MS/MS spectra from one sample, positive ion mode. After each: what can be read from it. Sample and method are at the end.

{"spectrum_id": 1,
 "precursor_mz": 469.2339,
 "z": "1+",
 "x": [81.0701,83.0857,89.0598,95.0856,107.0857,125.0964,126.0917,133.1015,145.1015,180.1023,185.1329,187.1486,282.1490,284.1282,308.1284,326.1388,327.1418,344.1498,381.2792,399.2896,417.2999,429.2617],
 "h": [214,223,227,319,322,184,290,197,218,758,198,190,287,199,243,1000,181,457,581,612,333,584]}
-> Best ion formula, uncertain: C26H33N2O6+. Eluted at 239 s.
Peaks:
344.1498: C19H22NO5+ loss of C7H11NO
326.1388: C19H20NO4+ loss of C7H13NO2
308.1284: C19H18NO3+ loss of C7H15NO3
284.1282: C17H18NO3+ loss of C9H15NO3
282.1490: C18H20NO2+ loss of C8H13NO4
187.1486: C14H19+
185.1329: C14H17+
180.1023: C10H14NO2+
145.1015: C11H13+
133.1015: C10H13+
126.0917: C7H12NO+
125.0964: C8H13O+
107.0857: C8H11+
95.0856: C7H11+
83.0857: C6H11+
81.0701: C6H9+

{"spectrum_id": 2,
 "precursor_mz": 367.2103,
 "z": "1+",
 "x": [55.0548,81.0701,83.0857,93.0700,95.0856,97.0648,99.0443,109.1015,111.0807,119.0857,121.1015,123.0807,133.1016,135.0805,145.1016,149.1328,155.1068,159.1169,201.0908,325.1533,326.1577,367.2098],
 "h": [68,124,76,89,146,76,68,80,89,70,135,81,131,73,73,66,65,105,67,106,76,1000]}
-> Best ion formula, uncertain: C18H32NaO6+. The call may need more than this one scan. Eluted at 239 s.
Peaks:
367.2098: C18H32NaO6+ (precursor)
201.0908: C13H13O2+ loss of C5H19NaO4
159.1169: C12H15+
155.1068: C9H15O2+
149.1328: C11H17+
145.1016: C11H13+
135.0805: C9H11O+
133.1016: C10H13+
123.0807: C8H11O+
121.1015: C9H13+
119.0857: C9H11+
111.0807: C7H11O+
109.1015: C8H13+
99.0443: C5H7O2+
97.0648: C6H9O+
95.0856: C7H11+
93.0700: C7H9+
83.0857: C6H11+
81.0701: C6H9+
55.0548: C4H7+

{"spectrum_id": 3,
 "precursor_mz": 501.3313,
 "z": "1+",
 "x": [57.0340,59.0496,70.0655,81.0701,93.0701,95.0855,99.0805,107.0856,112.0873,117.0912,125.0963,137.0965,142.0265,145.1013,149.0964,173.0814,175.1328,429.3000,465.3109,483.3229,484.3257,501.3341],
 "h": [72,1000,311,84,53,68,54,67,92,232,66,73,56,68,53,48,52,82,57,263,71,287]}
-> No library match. Candidate ion formulas, none certain: C29H45N2O5+ (score 0.40, explains 91%). Low-mass fragments fit 149.0964 C10H13O+, 145.1013 C11H13+, 137.0965 C9H13O+, 125.0963 C8H13O+, 117.0912 C6H13O2+, 112.0873 C5H10N3+, 107.0856 C8H11+, 99.0805 C6H11O+, 95.0855 C7H11+, 93.0701 C7H9+, 81.0701 C6H9+, 70.0655 C4H8N+, 59.0496 C3H7O+, 57.0340 C3H5O+. Possible markers: 70.0655 (proline immonium). Eluted at 240 s.

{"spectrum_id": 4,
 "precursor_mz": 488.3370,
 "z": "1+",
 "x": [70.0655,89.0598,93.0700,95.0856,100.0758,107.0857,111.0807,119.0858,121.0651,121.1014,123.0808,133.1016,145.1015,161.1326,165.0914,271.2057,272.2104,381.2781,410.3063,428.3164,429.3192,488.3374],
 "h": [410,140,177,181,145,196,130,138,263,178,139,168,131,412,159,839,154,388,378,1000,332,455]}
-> Best ion formula, uncertain: C29H46NO5+. A better scan would help confirm this. Eluted at 241 s.
Peaks:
488.3374: C29H46NO5+ (precursor)
428.3164: C27H42NO3+ loss of C2H4O2
410.3063: C27H40NO2+ loss of C2H6O3
381.2781: C26H37O2+ loss of C3H9NO3
271.2057: C19H27O+
165.0914: C10H13O2+
161.1326: C12H17+
145.1015: C11H13+
133.1016: C10H13+
123.0808: C8H11O+
121.1014: C9H13+
121.0651: C8H9O+
119.0858: C9H11+
111.0807: C7H11O+
107.0857: C8H11+
100.0758: C5H10NO+
95.0856: C7H11+
93.0700: C7H9+
70.0655: C4H8N+

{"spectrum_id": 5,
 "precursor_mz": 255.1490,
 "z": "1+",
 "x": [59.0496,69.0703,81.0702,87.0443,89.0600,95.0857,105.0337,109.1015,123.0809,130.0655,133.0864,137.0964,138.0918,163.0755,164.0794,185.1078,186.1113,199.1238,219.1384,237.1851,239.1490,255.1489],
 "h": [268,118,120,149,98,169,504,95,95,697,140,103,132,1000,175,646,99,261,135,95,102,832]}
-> Best ion formula, uncertain: C16H19N2O+. A better scan would help confirm this. Eluted at 241 s.
Peaks:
255.1489: C16H19N2O+ (precursor)
199.1238: C13H15N2+ loss of C3H4O
185.1078: C12H13N2+ loss of C4H6O
138.0918: C8H12NO+ loss of C8H7N
137.0964: C9H13O+ loss of C7H6N2
130.0655: C9H8N+ loss of C7H11NO
123.0809: C8H11O+ loss of C8H8N2
109.1015: C8H13+ loss of C8H6N2O
105.0337: C7H5O+ loss of C9H14N2
95.0857: C7H11+ loss of C9H8N2O
81.0702: C6H9+ loss of C10H10N2O
69.0703: C5H9+ loss of C11H10N2O
59.0496: C3H7O+ loss of C13H12N2

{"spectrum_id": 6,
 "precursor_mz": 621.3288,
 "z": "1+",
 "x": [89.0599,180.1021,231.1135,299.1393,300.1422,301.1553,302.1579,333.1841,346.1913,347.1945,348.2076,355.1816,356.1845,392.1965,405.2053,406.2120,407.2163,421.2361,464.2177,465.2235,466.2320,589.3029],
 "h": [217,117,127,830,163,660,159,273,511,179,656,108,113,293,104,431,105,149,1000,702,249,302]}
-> Likely formula C34H44N4O7 ([M+H]+, ion C34H45N4O7+). Eluted at 242 s.
Peaks:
589.3029: C33H41N4O6+ loss of CH4O
464.2177: C26H30N3O5+ loss of C8H15NO2
421.2361: C25H31N3O3+•
406.2120: C24H28N3O3+
392.1965: C23H26N3O3+
355.1816: C24H23N2O+
348.2076: C22H26N3O+
346.1913: C22H24N3O+
333.1841: C21H23N3O+•
301.1553: C17H21N2O3+
299.1393: C17H19N2O3+
231.1135: C13H15N2O2+
180.1021: C10H14NO2+

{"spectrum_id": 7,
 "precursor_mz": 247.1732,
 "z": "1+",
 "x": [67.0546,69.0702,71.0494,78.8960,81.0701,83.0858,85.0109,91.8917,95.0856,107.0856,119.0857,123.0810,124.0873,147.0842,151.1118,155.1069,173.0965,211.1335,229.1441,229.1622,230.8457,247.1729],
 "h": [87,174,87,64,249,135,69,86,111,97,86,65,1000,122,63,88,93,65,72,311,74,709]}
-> The ion at 124.0873 would be the monomer if this is a proton-bound dimer. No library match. No formula scored well. Losses from the precursor: H2O to 229.1622. Low-mass fragments fit 83.0858 C6H11+, 71.0494 C4H7O+, 69.0702 C5H9+. Eluted at 242 s.

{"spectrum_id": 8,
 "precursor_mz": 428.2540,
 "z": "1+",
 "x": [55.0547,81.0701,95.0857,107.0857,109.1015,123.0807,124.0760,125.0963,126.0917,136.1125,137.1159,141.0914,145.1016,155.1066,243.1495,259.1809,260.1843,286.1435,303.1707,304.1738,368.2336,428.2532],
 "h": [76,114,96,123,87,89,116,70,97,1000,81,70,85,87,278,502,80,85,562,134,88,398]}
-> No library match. Candidate ion formulas, none certain: C24H34N3O4+ (score 0.12, explains 88%). Low-mass fragments fit 155.1066 C9H15O2+, 145.1016 C11H13+, 141.0914 C8H13O2+, 136.1125 C9H14N+, 126.0917 C7H12NO+, 125.0963 C8H13O+, 124.0760 C7H10NO+, 123.0807 C8H11O+, 109.1015 C8H13+, 107.0857 C8H11+, 95.0857 C7H11+, 81.0701 C6H9+, 55.0547 C4H7+. Eluted at 243 s.

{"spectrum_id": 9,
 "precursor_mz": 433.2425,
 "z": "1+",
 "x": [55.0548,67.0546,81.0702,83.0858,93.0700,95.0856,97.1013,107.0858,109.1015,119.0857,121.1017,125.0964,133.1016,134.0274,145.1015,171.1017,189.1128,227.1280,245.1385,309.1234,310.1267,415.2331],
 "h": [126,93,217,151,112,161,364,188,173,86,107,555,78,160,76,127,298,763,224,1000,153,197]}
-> Ion formula C21H37O9+; adduct and structure open. Eluted at 245 s.
Peaks:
415.2331: C21H35O8+ loss of H2O
245.1385: C12H21O5+ loss of C9H16O4
227.1280: C12H19O4+
189.1128: C9H17O4+
171.1017: C9H15O3+
145.1015: C11H13+
133.1016: C10H13+
125.0964: C8H13O+
121.1017: C9H13+
119.0857: C9H11+
109.1015: C8H13+
107.0858: C8H11+
97.1013: C7H13+
95.0856: C7H11+
93.0700: C7H9+
83.0858: C6H11+
81.0702: C6H9+
67.0546: C5H7+
55.0548: C4H7+

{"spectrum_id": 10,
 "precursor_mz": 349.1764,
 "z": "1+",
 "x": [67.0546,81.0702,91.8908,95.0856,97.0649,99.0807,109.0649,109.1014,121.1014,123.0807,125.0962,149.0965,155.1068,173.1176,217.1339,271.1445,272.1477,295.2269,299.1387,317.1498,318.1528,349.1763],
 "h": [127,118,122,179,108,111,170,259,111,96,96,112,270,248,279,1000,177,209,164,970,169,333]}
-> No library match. Candidate ion formulas, none certain: C18H25N2O5+ (score 0.54, explains 82%). If right, neutral C18H24N2O5, [M+H]+. If C18H25N2O5+: fragment formulas: 317.1498 C17H21N2O4+, 299.1387 C17H19N2O3+, 271.1445 C16H19N2O2+, 217.1339 C13H17N2O+, 173.1176 C9H17O3+, 155.1068 C9H15O2+, 149.0965 C10H13O+, 125.0962 C8H13O+, 123.0807 C8H11O+, 121.1014 C9H13+, 109.1014 C8H13+, 109.0649 C7H9O+, 99.0807 C6H11O+, 97.0649 C6H9O+, 95.0856 C7H11+, 81.0702 C6H9+, 67.0546 C5H7+. Losses from the precursor: CH4O to 317.1498, C5H8O4 to 217.1339. Eluted at 248 s.

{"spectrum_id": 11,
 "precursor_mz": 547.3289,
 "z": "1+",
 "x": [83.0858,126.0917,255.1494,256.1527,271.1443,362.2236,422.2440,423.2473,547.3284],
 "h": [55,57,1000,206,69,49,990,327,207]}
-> Likely formula C32H42N4O4 ([M+H]+, ion C32H43N4O4+). Eluted at 251 s.
Peaks:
547.3284: C32H43N4O4+ (precursor)
422.2440: C25H32N3O3+ loss of C7H11NO
362.2236: C23H28N3O+ loss of C9H15NO3
271.1443: C16H19N2O2+
255.1494: C16H19N2O+
126.0917: C7H12NO+
83.0858: C6H11+

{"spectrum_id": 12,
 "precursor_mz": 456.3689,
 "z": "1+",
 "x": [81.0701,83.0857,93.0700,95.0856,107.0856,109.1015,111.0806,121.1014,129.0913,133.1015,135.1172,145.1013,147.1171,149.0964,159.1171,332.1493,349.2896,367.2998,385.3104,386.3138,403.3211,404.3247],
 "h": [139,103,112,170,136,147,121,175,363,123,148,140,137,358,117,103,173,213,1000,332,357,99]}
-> Tentatively CC(O)C(O)CCC(C)C1CCC2C3C(O)CC4CC(O)CCC4(C)C3CC(O)C12C or a related isomer (C26H46O5, [M+NH4]+). Class: Steroids and steroid derivatives. Eluted at 252 s.
Possible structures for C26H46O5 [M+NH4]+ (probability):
CC(O)C(O)CCC(C)C1CCC2C3C(O)CC4CC(O)CCC4(C)C3CC(O)C12C: 22%
CC(CCC(O)CCO)C1CCC2C3C(O)CC4CC(O)CCC4(C)C3CC(O)C12C: 13%
none of these: 65%
Peaks:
403.3211: C26H43O3+ loss of 2 H2O + NH3
385.3104: C26H41O2+ loss of H9NO3
367.2998: C26H39O+ loss of H11NO4
159.1171: C12H15+
149.0964: C10H13O+
147.1171: C11H15+
145.1013: C11H13+
135.1172: C10H15+
133.1015: C10H13+
129.0913: C7H13O2+
121.1014: C9H13+
111.0806: C7H11O+
109.1015: C8H13+
107.0856: C8H11+
95.0856: C7H11+
93.0700: C7H9+
83.0857: C6H11+
81.0701: C6H9+

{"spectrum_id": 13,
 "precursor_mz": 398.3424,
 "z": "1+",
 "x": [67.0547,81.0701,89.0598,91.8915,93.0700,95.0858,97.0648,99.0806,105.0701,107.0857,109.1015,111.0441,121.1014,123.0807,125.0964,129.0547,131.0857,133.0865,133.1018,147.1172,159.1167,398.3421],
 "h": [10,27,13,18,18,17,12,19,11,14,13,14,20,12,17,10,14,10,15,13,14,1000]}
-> Best ion formula, uncertain: C27H44NO+. Eluted at 253 s.
Peaks:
398.3421: C27H44NO+ (precursor)
159.1167: C12H15+
147.1172: C11H15+
133.1018: C10H13+
131.0857: C10H11+
125.0964: C8H13O+
123.0807: C8H11O+
121.1014: C9H13+
109.1015: C8H13+
107.0857: C8H11+
105.0701: C8H9+
99.0806: C6H11O+
97.0648: C6H9O+
95.0858: C7H11+
93.0700: C7H9+
81.0701: C6H9+
67.0547: C5H7+

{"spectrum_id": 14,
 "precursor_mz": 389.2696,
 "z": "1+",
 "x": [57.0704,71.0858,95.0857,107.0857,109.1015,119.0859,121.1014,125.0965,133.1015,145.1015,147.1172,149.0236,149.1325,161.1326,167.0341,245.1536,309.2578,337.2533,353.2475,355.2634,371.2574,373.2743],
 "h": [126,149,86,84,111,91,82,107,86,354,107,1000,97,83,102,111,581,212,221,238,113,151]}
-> Ion formula C24H37O4+; adduct and structure open. A better scan would help confirm this. Eluted at 253 s.
Peaks:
371.2574: C24H35O3+ loss of H2O
353.2475: C24H33O2+ loss of 2 H2O
309.2578: C23H33+ loss of CH4O4
245.1536: C16H21O2+ loss of C8H16O2
167.0341: C8H7O4+
161.1326: C12H17+
149.1325: C11H17+
149.0236: C8H5O3+
147.1172: C11H15+
145.1015: C11H13+
133.1015: C10H13+
125.0965: C8H13O+
121.1014: C9H13+
119.0859: C9H11+
109.1015: C8H13+
107.0857: C8H11+
95.0857: C7H11+
71.0858: C5H11+
57.0704: C4H9+

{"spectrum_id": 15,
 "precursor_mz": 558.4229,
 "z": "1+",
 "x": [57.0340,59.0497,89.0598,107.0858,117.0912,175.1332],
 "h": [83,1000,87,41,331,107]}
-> Likely PPG (9), CC(O)COC(C)COC(C)COC(C)COC(C)COC(C)COC(C)COC(C)COC(C)CO (C27H56O10, [M+NH4]+). Eluted at 254 s.
Possible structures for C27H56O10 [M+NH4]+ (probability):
PPG (9), CC(O)COC(C)COC(C)COC(C)COC(C)COC(C)COC(C)COC(C)COC(C)CO: 88%
none of these: 12%
Peaks:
175.1332: C9H19O3+
117.0912: C6H13O2+
107.0858: C8H11+
89.0598: C4H9O2+ (*COC(C)CO)
59.0497: C3H7O+
57.0340: C3H5O+

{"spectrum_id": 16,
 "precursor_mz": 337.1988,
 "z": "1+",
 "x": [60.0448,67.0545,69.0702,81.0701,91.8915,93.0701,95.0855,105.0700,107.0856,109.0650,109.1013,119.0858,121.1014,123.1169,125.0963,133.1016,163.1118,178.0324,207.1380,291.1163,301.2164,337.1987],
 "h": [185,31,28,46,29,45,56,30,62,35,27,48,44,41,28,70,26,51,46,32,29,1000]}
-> Likely formula C17H30O5 ([M+Na]+, ion C17H30NaO5+). This ion alone may not settle the call. Eluted at 258 s.
Peaks:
337.1987: C17H30NaO5+ (precursor)
207.1380: C13H19O2+ loss of C4H11NaO3
163.1118: C11H15O+ loss of C6H15NaO4
133.1016: C10H13+
125.0963: C8H13O+
123.1169: C9H15+
121.1014: C9H13+
119.0858: C9H11+
109.1013: C8H13+
109.0650: C7H9O+
107.0856: C8H11+
105.0700: C8H9+
95.0855: C7H11+
93.0701: C7H9+
81.0701: C6H9+
69.0702: C5H9+
67.0545: C5H7+

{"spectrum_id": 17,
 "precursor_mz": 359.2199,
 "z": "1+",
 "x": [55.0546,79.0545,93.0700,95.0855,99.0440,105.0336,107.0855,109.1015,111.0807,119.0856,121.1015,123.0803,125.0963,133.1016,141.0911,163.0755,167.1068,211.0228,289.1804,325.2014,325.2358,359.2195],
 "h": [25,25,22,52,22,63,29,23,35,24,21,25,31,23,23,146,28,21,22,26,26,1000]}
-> Best ion formula, uncertain: C20H32NaO4+. Eluted at 258 s.
Peaks:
359.2195: C20H32NaO4+ (precursor)
289.1804: C18H25O3+ loss of C2H7NaO
167.1068: C10H15O2+ loss of C10H17NaO2
163.0755: C10H11O2+ loss of C10H21NaO2
141.0911: C8H13O2+
133.1016: C10H13+
125.0963: C8H13O+
123.0803: C8H11O+
121.1015: C9H13+
119.0856: C9H11+
111.0807: C7H11O+
109.1015: C8H13+
107.0855: C8H11+
105.0336: C7H5O+
99.0440: C5H7O2+
95.0855: C7H11+
93.0700: C7H9+
79.0545: C6H7+
55.0546: C4H7+

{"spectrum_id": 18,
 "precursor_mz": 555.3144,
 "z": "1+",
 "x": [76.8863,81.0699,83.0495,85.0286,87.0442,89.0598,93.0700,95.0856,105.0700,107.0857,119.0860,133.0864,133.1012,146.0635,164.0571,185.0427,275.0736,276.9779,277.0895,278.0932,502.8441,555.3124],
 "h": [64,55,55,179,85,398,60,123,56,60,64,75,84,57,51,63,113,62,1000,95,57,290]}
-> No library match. Candidate ion formulas, none certain: C27H48NaO10+ (score 0.20, explains 85%); C33H47O5S+ (score 0.10, explains 85%). Low-mass fragments fit 164.0571 C6H6N5O+, 133.1012 C10H13+, 133.0864 C6H13O3+, 119.0860 C9H11+, 107.0857 C8H11+, 105.0700 C8H9+, 95.0856 C7H11+, 93.0700 C7H9+, 89.0598 C4H9O2+, 87.0442 C4H7O2+, 85.0286 C4H5O2+, 83.0495 C5H7O+, 81.0699 C6H9+. Possible markers: 89.0598 (polyethylene glycol unit). Eluted at 258 s.

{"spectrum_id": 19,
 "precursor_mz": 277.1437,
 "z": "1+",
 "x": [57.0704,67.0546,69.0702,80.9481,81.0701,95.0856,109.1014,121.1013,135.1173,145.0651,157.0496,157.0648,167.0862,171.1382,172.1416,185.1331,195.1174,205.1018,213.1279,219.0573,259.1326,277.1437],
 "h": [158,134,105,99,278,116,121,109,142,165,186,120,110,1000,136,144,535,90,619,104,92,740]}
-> Ion formula C16H21O4+; adduct and structure open. Eluted at 260 s.
Peaks:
277.1437: C16H21O4+ (precursor)
259.1326: C16H19O3+ loss of H2O
213.1279: C15H17O+ loss of CH2O2 + H2O
205.1018: C16H13+ loss of H8O4
195.1174: C15H15+ loss of CH6O4
185.1331: C14H17+ loss of C2H4O4
167.0862: C13H11+ loss of C3H10O4
157.0648: C11H9O+ loss of C5H12O3
157.0496: C7H9O4+ loss of C9H12
145.0651: C10H9O+ loss of C6H12O3
135.1173: C10H15+ loss of C6H6O4
121.1013: C9H13+ loss of C7H8O4
109.1014: C8H13+ loss of C8H8O4
95.0856: C7H11+ loss of C9H10O4
81.0701: C6H9+ loss of C10H12O4
69.0702: C5H9+
67.0546: C5H7+
57.0704: C4H9+

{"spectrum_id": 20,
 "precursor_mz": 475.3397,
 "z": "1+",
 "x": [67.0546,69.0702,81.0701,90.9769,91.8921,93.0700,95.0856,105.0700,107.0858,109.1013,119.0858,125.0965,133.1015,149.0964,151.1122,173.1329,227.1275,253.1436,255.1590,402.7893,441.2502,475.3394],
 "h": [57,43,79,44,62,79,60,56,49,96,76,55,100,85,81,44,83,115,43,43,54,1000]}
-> Likely formula C27H48O5 ([M+Na]+, ion C27H48NaO5+). This ion alone may not settle the call. Eluted at 262 s.
Peaks:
475.3394: C27H48NaO5+ (precursor)
255.1590: C14H23O4+
253.1436: C14H21O4+
227.1275: C12H19O4+
173.1329: C13H17+
151.1122: C10H15O+
149.0964: C10H13O+
133.1015: C10H13+
125.0965: C8H13O+
119.0858: C9H11+
109.1013: C8H13+
107.0858: C8H11+
105.0700: C8H9+
95.0856: C7H11+
93.0700: C7H9+
81.0701: C6H9+
69.0702: C5H9+
67.0546: C5H7+

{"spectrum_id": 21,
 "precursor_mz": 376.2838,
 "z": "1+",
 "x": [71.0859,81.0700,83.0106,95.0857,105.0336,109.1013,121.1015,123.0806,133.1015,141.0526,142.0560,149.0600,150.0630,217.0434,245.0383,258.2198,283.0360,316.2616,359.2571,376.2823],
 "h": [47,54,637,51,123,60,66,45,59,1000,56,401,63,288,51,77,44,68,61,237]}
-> Likely formula C21H39NO3 ([M+Na]+, ion C21H39NNaO3+). This ion alone may not settle the call. Eluted at 266 s.
Peaks:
376.2823: C21H39NNaO3+ (precursor)
359.2571: C21H36NaO3+ loss of NH3
316.2616: C19H35NNaO+ loss of C2H4O2
258.2198: C16H29NNa+ loss of C5H10O3
149.0600: C9H9O2+
141.0526: C5H10NaO3+
133.1015: C10H13+
123.0806: C8H11O+
121.1015: C9H13+
109.1013: C8H13+
105.0336: C7H5O+
95.0857: C7H11+
83.0106: C2H4NaO2+
81.0700: C6H9+
71.0859: C5H11+

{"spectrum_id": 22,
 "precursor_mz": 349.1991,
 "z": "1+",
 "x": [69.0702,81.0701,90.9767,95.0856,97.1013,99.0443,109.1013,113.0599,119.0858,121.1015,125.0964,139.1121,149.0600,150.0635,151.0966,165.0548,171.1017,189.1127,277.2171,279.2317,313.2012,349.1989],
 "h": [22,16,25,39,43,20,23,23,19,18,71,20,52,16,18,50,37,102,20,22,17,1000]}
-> Likely formula C18H30O5 ([M+Na]+, ion C18H30NaO5+). This ion alone may not settle the call. Eluted at 267 s.
Peaks:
349.1989: C18H30NaO5+ (precursor)
313.2012: C17H29O5+ loss of CHNa
189.1127: C9H17O4+ loss of C9H13NaO
171.1017: C9H15O3+ loss of C9H15NaO2
165.0548: C9H9O3+ loss of C9H21NaO2
151.0966: C6H15O4+ loss of C12H15NaO
149.0600: C9H9O2+
139.1121: C9H15O+
125.0964: C8H13O+
121.1015: C9H13+
119.0858: C9H11+
113.0599: C6H9O2+
109.1013: C8H13+
99.0443: C5H7O2+
97.1013: C7H13+
95.0856: C7H11+
81.0701: C6H9+
69.0702: C5H9+

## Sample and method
Organism: Homo sapiens
MS platform: Q Exactive
Study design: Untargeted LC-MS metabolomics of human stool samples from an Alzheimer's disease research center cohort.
Material: stool
Title: U19 Stanford ADRC Samples
Repository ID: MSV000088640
